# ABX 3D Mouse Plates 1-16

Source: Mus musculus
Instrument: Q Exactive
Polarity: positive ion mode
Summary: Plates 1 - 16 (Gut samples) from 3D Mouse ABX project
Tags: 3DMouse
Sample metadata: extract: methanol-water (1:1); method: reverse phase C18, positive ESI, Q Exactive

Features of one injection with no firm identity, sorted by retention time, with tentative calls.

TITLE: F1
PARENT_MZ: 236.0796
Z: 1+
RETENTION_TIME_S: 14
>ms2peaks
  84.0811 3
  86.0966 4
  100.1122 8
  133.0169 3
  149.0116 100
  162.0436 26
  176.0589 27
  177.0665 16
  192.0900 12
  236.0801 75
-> Ion formula probably C9H15KN3O2+. This ion alone may not settle the call.
Peaks:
- m/z 86.0966 C5H12N+ (loss of C4H3KN2O2)
- m/z 100.1122 C6H14N+ (loss of C3HKN2O2)
- m/z 149.0116 C5H6KN2O+ (loss of C4H9NO)
- m/z 162.0436 C6H9KN3+ (loss of C3H6O2)
- m/z 176.0589 C7H11KN3+ (loss of C2H4O2)
- m/z 192.0900 C8H15KN3+ (loss of CO2)
- m/z 236.0801 C9H15KN3O2+ precursor

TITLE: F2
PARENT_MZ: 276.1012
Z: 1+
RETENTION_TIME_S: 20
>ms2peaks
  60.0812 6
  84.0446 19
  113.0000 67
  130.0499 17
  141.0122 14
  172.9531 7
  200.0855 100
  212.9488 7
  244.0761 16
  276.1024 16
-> Precursor loses CH4O to 244.0761.

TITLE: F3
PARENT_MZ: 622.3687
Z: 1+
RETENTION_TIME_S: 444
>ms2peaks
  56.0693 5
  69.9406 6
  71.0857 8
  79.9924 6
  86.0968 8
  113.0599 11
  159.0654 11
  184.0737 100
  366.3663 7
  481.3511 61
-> Ion formula probably C30H57NO10P+. Likely class: Glycerophospholipids. A better scan would help confirm this.
Peaks:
- m/z 71.0857 C5H11+
- m/z 86.0968 C5H12N+
- m/z 113.0599 C6H9O2+
- m/z 159.0654 C7H11O4+
- m/z 184.0737 C5H15NO4P+
- m/z 481.3511 C28H49O6+ (loss of C2H8NO4P)

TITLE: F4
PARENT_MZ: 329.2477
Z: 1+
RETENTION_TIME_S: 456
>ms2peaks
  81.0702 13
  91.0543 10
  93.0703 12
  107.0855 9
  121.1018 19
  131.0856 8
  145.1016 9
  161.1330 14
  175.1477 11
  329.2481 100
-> Tentatively the lipid FA 22:6 (C22H32O2, [M+H]+).
Peaks:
- m/z 81.0702 C6H9+
- m/z 91.0543 C7H7+
- m/z 93.0703 C7H9+
- m/z 107.0855 C8H11+
- m/z 121.1018 C9H13+
- m/z 131.0856 C10H11+ (loss of C12H22O2)
- m/z 145.1016 C11H13+ (loss of C11H20O2)
- m/z 161.1330 C12H17+ (loss of C10H16O2)
- m/z 175.1477 C13H19+ (loss of C9H14O2)
- m/z 329.2481 C22H33O2+ precursor

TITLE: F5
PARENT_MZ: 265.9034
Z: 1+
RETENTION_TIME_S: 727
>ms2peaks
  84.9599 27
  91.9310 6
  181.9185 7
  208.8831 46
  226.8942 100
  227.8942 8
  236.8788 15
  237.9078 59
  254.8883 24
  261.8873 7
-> Reads as inorganic or metal-containing ion.
